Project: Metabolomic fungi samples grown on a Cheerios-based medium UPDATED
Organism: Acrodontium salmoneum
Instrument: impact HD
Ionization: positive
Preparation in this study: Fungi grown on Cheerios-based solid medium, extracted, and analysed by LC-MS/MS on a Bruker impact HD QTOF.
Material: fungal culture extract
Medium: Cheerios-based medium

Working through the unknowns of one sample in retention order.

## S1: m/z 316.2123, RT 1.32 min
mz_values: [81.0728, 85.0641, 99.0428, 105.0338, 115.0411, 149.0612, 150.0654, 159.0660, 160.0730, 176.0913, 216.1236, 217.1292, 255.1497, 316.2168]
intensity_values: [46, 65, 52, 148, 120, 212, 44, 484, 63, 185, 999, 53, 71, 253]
[M+H]+ of C16H29NO5; a weak lead is COC(=O)CCC(=O)OCCN1C(C)(C)CC(O)CC1(C)C or something close to it. Confidence 0.52.
Peak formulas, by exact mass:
- 105.0338: C7H5O+
- 149.0612: C9H9O2+
- 159.0660: C7H11O4+
- 216.1236: C10H18NO4+
- 316.2168: C16H30NO5+ precursor
Structure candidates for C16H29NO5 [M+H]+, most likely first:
- COC(=O)CCC(=O)OCCN1C(C)(C)CC(O)CC1(C)C (0.41)
- C=C(CC(=O)OC)OOCCN1C(C)(C)CC(O)CC1(C)C (0.07)
- COC(=O)CCC(=O)OCCN1C(C)(C)CCC(O)C1(C)C (0.05)
- other (0.47)

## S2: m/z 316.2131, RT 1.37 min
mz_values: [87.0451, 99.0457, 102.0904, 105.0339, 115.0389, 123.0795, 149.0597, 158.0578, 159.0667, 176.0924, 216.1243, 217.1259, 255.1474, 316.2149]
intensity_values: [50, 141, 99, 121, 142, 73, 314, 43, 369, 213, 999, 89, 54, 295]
[M+H]+ of C16H29NO5; a weak lead is COC(=O)CCC(=O)OCCN1C(C)(C)CC(O)CC1(C)C or something close to it. Confidence 0.52.
Peak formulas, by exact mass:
- 87.0451: C4H7O2+
- 105.0339: C7H5O+
- 115.0389: C5H7O3+
- 149.0597: C9H9O2+
- 159.0667: C7H11O4+
- 176.0924: C7H14NO4+
- 216.1243: C10H18NO4+
- 316.2149: C16H30NO5+ precursor
Structure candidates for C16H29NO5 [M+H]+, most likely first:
- COC(=O)CCC(=O)OCCN1C(C)(C)CC(O)CC1(C)C (0.41)
- C=C(CC(=O)OC)OOCCN1C(C)(C)CC(O)CC1(C)C (0.07)
- COC(=O)CCC(=O)OCCN1C(C)(C)CCC(O)C1(C)C (0.05)
- other (0.47)

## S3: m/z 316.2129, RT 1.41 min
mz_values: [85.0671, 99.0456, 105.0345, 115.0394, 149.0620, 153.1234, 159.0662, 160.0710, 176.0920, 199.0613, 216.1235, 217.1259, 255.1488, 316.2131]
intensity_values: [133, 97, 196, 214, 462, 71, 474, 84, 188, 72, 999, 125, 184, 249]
[M+H]+ of C16H29NO5; best candidate, uncertain: COC(=O)CCC(=O)OCCN1C(C)(C)CC(O)CC1(C)C. Class: Fatty Acyls. This scan alone may not settle the call. Confidence 0.67.
Peak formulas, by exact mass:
- 105.0345: C7H5O+
- 115.0394: C5H7O3+
- 159.0662: C7H11O4+
- 176.0920: C7H14NO4+
- 216.1235: C10H18NO4+
- 255.1488: C13H21NO4+•
- 316.2131: C16H30NO5+ precursor
Structure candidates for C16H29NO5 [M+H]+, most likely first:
- COC(=O)CCC(=O)OCCN1C(C)(C)CC(O)CC1(C)C (0.67)
- C=C(CC(=O)OC)OOCCN1C(C)(C)CC(O)CC1(C)C (0.03)
- other (0.30)

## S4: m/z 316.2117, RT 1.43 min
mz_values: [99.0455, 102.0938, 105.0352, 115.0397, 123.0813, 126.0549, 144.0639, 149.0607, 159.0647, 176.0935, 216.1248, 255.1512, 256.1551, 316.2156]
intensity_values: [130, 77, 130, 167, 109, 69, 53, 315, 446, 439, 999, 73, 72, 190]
[M+H]+ of C16H29NO5; best candidate, uncertain: COC(=O)CCC(=O)OCCN1C(C)(C)CC(O)CC1(C)C. Class: Fatty Acyls. This scan alone may not settle the call. Confidence 0.65.
Peak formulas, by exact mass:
- 115.0397: C5H7O3+
- 126.0549: C6H8NO2+
- 149.0607: C9H9O2+
- 176.0935: C7H14NO4+
- 216.1248: C10H18NO4+
- 256.1551: C13H22NO4+ (C3H8O lost)
- 316.2156: C16H30NO5+ precursor
Structure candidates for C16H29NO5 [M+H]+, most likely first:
- COC(=O)CCC(=O)OCCN1C(C)(C)CC(O)CC1(C)C (0.65)
- C=C(CC(=O)OC)OOCCN1C(C)(C)CC(O)CC1(C)C (0.03)
- other (0.32)

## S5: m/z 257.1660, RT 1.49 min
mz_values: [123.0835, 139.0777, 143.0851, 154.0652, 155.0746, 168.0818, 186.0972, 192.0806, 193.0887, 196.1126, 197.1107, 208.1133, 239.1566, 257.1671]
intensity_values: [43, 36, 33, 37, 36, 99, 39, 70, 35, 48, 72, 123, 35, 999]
C16H21N2O+; most likely C16H20N2O as [M+H]+. No structure assigned.

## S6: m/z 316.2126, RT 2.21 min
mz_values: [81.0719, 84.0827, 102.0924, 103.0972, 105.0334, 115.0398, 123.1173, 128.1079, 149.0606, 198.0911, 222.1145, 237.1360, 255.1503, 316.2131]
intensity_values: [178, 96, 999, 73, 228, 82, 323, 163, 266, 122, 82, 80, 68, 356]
C16H30NO5+; most likely C16H29NO5 as [M+H]+. No structure assigned. Class: Fatty Acyls. Confidence 0.85.
Peak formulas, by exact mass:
- 102.0924: C5H12NO+
- 105.0334: C7H5O+
- 115.0398: C5H7O3+
- 123.1173: C9H15+
- 128.1079: C7H14NO+
- 149.0606: C9H9O2+
- 316.2131: C16H30NO5+ precursor
Structure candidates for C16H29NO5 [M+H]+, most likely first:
- COC(=O)CCC(=O)OCCN1C(C)(C)CC(O)CC1(C)C (0.21)
- COC(=O)CCC(=O)OC1CC(C)(C)N(CCO)C(C)(C)C1 (in silico) (0.06)
- other (0.73)

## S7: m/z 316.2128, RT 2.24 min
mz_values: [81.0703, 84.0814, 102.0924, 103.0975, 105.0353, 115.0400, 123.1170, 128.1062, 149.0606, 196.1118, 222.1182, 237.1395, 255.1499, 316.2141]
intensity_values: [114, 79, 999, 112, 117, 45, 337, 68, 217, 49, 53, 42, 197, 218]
C16H30NO5+; most likely C16H29NO5 as [M+H]+. No structure assigned. This scan alone may not settle the call. Confidence 0.83.
Peak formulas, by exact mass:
- 81.0703: C6H9+
- 84.0814: C5H10N+
- 102.0924: C5H12NO+
- 115.0400: C5H7O3+
- 123.1170: C9H15+
- 149.0606: C9H9O2+
- 316.2141: C16H30NO5+ precursor
Structure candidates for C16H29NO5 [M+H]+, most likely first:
- COC(=O)CCC(=O)OCCN1C(C)(C)CC(O)CC1(C)C (0.17)
- COC(=O)CCC(=O)OC1CC(C)(C)N(CCO)C(C)(C)C1 (in silico) (0.04)
- other (0.79)

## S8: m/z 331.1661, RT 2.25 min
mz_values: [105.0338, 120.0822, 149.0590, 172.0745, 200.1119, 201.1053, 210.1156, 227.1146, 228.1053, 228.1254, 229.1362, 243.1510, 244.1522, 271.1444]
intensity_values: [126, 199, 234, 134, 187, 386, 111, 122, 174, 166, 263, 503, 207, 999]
Best ion formula, uncertain: C18H23N2O4+. Confidence 0.76.
Peak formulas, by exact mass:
- 105.0338: C7H5O+
- 120.0822: C8H10N+
- 210.1156: C14H14N2+•
- 243.1510: C15H19N2O+ (C3H4O3 lost)
- 271.1444: C16H19N2O2+ (C2H4O2 lost)

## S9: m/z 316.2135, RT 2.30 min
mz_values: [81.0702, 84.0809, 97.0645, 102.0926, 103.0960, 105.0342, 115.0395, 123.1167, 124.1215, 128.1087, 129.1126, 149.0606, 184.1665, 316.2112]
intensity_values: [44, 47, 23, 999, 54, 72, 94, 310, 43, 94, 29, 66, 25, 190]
C16H30NO5+; most likely C16H29NO5 as [M+H]+. No structure assigned. Class: Fatty Acyls. Confidence 0.90.
Peak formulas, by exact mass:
- 81.0702: C6H9+
- 84.0809: C5H10N+
- 102.0926: C5H12NO+
- 105.0342: C7H5O+
- 115.0395: C5H7O3+
- 123.1167: C9H15+
- 149.0606: C9H9O2+
- 316.2112: C16H30NO5+ precursor
Structure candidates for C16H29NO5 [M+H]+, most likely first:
- COC(=O)CCC(=O)OCCN1C(C)(C)CC(O)CC1(C)C (0.11)
- CC1(C)CC(OC(=O)CCCC(=O)O)CC(C)(C)N1CCO (in silico) (0.03)
- COC(=O)CCC(=O)OC1CC(C)(C)N(CCO)C(C)(C)C1 (in silico) (0.03)
- other (0.83)

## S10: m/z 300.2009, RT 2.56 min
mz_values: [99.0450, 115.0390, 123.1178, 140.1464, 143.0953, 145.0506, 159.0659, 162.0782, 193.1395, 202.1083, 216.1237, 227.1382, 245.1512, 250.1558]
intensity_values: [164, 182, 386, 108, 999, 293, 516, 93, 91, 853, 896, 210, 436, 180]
By mass alone: 123.1178 C9H15+, 99.0450 C5H7O2+. No confident formula. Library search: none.

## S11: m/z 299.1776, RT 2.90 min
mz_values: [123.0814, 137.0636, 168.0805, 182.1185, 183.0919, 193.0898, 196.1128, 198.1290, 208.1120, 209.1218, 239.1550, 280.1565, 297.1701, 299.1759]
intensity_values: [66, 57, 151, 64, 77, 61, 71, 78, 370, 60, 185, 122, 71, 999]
Best ion formula, uncertain: C18H23N2O2+.

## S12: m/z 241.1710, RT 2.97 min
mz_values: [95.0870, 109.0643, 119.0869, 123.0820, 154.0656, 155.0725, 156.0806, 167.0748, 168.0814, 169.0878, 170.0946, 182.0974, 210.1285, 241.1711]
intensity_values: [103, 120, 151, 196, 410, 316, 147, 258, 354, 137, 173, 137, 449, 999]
Precursor loses CH5N to 210.1285, C3H9N to 182.0974. Tentative formulas, best first: C16H21N2+ (36% of fragment height). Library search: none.

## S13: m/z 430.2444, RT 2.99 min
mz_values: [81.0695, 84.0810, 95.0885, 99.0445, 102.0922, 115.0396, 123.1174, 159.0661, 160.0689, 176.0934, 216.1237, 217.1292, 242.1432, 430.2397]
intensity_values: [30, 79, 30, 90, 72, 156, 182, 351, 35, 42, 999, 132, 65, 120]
Likely COC(=O)CCC(=O)OCCN1C(C)(C)CC(OC(=O)CCC(=O)OC)CC1(C)C (C21H35NO8, [M+H]+). Class: Carboxylic acids and derivatives. Confidence 0.77.
Peak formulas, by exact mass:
- 84.0810: C5H10N+ tetrahydropyridinium (piperidine type)
- 99.0445: C5H7O2+
- 102.0922: C5H12NO+
- 115.0396: C5H7O3+ from *C(=O)CCC(=O)OC
- 123.1174: C9H15+
- 159.0661: C7H11O4+ from *CCOC(=O)CCC(=O)OC
- 176.0934: C7H14NO4+
- 216.1237: C10H18NO4+
Structure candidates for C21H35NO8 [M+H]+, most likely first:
- COC(=O)CCC(=O)OCCN1C(C)(C)CC(OC(=O)CCC(=O)OC)CC1(C)C (0.77)
- other (0.23)

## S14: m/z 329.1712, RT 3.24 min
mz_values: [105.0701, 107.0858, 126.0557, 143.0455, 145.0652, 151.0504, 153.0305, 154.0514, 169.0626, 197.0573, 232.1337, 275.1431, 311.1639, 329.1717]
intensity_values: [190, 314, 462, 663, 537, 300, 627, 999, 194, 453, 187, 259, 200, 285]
Best ion formula, uncertain: C15H25N2O6+. Confidence 0.53.
Peak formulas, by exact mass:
- 105.0701: C8H9+
- 107.0858: C8H11+
- 126.0557: C6H8NO2+
- 143.0455: C5H7N2O3+
- 145.0652: C10H9O+
- 151.0504: C7H7N2O2+
- 153.0305: C6H5N2O3+
- 154.0514: C7H8NO3+
- 197.0573: C8H9N2O4+
- 232.1337: C14H18NO2+ (CH7NO4 lost)
- 329.1717: C15H25N2O6+ precursor

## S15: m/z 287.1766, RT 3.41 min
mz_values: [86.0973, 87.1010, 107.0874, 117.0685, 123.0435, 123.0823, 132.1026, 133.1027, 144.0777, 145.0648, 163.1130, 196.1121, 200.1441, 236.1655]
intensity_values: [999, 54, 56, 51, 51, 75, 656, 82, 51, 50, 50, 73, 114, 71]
Best ion formula, uncertain: C17H23N2O2+. Confidence 0.57.
Peak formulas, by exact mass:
- 86.0973: C5H12N+
- 132.1026: C6H14NO2+
- 133.1027: C10H13+
- 145.0648: C10H9O+
- 163.1130: C11H15O+
- 196.1121: C14H14N+ (C3H9NO2 lost)
- 200.1441: C14H18N+ (C3H5NO2 lost)

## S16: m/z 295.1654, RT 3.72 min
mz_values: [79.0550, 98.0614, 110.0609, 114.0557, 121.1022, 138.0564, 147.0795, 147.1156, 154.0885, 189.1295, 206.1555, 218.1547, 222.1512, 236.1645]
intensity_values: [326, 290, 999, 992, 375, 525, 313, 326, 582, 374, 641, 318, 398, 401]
By mass alone: 121.1022 C9H13+, 114.0557 C5H8NO2+, 110.0609 C6H8NO+, 79.0550 C6H7+. Tentative formulas, best first: C15H23N2O4+ (53% of fragment height). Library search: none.

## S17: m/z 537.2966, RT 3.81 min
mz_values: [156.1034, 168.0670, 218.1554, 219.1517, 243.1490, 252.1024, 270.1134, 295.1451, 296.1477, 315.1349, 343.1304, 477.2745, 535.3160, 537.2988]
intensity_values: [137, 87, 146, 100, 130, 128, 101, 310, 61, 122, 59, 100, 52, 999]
Precursor loses C2H4O2 to 477.2745. By mass alone: 168.0670 C8H10NO3+. No confident formula. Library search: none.

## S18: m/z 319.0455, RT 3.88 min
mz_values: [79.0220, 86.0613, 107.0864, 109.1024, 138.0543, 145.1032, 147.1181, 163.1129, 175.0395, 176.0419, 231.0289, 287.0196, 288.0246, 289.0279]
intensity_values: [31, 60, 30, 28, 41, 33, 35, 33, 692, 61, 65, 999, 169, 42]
Best ion formula, uncertain: C15H11O8+. Another ion of the same compound would help confirm this. Confidence 0.58.
Peak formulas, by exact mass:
- 175.0395: C10H7O3+
- 231.0289: C12H7O5+ (C3H4O3 lost)

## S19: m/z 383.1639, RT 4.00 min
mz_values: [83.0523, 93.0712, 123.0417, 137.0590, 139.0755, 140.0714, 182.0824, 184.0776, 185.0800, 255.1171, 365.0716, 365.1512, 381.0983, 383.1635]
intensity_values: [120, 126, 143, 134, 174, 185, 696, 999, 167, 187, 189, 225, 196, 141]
By mass alone: 140.0714 C7H10NO2+. No confident formula. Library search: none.

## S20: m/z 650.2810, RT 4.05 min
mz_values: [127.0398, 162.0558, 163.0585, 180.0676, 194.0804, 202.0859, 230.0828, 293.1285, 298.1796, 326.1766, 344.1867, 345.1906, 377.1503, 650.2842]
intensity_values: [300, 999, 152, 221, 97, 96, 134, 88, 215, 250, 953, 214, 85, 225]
Precursor loses C12H20O10 to 326.1766. By mass alone: 127.0398 C6H7O3+. No confident formula. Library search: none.

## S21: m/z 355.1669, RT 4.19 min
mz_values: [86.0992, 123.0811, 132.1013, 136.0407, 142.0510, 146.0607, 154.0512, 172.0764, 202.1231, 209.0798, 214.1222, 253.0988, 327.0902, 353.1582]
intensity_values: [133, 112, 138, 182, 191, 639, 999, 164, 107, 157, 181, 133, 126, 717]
Best ion formula, uncertain: C20H23N2O4+. Confidence 0.53.
Peak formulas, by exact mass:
- 136.0407: C7H6NO2+
- 142.0510: C6H8NO3+
- 146.0607: C9H8NO+
- 154.0512: C7H8NO3+
- 172.0764: C11H10NO+
- 202.1231: C13H16NO+
- 253.0988: C15H13N2O2+

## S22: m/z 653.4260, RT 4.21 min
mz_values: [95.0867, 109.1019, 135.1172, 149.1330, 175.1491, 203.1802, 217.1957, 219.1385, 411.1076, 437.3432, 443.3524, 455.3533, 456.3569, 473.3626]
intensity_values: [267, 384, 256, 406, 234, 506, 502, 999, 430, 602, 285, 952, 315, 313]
Precursor loses C6H12O6 to 473.3626. By mass alone: 149.1330 C11H17+, 135.1172 C10H15+, 109.1019 C8H13+, 95.0867 C7H11+. No confident formula. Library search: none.

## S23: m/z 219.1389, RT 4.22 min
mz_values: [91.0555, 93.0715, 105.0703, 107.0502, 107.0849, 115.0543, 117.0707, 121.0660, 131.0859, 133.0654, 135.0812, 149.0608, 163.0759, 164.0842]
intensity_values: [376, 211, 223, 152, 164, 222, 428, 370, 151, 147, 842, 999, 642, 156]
C14H19O2+; most likely C14H18O2 as [M+H]+. No structure assigned. Confidence 0.87.
Peak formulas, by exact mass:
- 91.0555: C7H7+
- 105.0703: C8H9+
- 107.0502: C7H7O+
- 115.0543: C9H7+
- 117.0707: C9H9+
- 121.0660: C8H9O+ (C6H10O lost)
- 131.0859: C10H11+ (C4H8O2 lost)
- 133.0654: C9H9O+ (C5H10O lost)
- 135.0812: C9H11O+ (C5H8O lost)
- 149.0608: C9H9O2+ (C5H10 lost)
- 163.0759: C10H11O2+ (C4H8 lost)
- 164.0842: C10H12O2+•

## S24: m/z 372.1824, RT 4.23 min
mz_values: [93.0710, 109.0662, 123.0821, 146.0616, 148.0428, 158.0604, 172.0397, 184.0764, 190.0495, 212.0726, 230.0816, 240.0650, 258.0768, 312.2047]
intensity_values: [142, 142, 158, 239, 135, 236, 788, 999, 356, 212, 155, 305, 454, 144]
By mass alone: 93.0710 C7H9+. No confident formula. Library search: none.

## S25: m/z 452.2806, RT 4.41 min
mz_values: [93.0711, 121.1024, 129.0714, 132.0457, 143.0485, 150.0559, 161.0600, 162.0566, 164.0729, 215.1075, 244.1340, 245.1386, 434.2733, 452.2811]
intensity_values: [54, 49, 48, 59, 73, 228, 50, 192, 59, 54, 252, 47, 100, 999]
By mass alone: 121.1024 C9H13+. No confident formula. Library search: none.

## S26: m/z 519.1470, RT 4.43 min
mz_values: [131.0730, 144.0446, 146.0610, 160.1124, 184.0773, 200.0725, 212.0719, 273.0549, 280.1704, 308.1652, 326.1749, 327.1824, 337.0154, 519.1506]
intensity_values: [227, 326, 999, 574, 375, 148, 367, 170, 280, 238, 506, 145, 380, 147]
By mass alone: 160.1124 C11H14N+. No confident formula. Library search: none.

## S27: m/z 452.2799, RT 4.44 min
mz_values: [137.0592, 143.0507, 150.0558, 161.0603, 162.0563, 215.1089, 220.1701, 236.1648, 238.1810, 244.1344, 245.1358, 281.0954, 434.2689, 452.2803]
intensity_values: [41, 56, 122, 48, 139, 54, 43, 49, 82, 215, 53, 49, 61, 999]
Best ion formula, uncertain: C28H38NO4+. Confidence 0.68.
Peak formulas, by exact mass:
- 143.0507: C10H7O+
- 150.0558: C8H8NO2+
- 161.0603: C10H9O2+
- 162.0563: C9H8NO2+
- 220.1701: C14H22NO+
- 236.1648: C14H22NO2+
- 238.1810: C14H24NO2+
- 244.1344: C15H18NO2+
- 434.2689: C28H36NO3+ (H2O lost)
- 452.2803: C28H38NO4+ precursor

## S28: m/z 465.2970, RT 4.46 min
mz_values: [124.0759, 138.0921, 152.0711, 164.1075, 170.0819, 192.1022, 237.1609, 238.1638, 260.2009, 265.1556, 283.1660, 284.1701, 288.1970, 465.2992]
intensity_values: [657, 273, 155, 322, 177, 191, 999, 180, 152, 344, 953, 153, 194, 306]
By mass alone: 170.0819 C8H12NO3+, 152.0711 C8H10NO2+, 138.0921 C8H12NO+. Tentative formulas, best first: C25H41N2O6+ (88% of fragment height). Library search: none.

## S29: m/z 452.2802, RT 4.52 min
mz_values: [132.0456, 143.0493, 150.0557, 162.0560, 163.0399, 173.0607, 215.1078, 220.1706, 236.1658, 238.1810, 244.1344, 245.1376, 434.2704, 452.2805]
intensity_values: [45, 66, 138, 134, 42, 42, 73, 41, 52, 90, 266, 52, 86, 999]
Best ion formula, uncertain: C28H38NO4+. Confidence 0.68.
Peak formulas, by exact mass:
- 132.0456: C8H6NO+
- 143.0493: C10H7O+
- 150.0557: C8H8NO2+
- 162.0560: C9H8NO2+
- 163.0399: C9H7O3+
- 173.0607: C11H9O2+
- 215.1078: C14H15O2+
- 220.1706: C14H22NO+
- 236.1658: C14H22NO2+
- 238.1810: C14H24NO2+
- 244.1344: C15H18NO2+
- 434.2704: C28H36NO3+ (H2O lost)
- 452.2805: C28H38NO4+ precursor
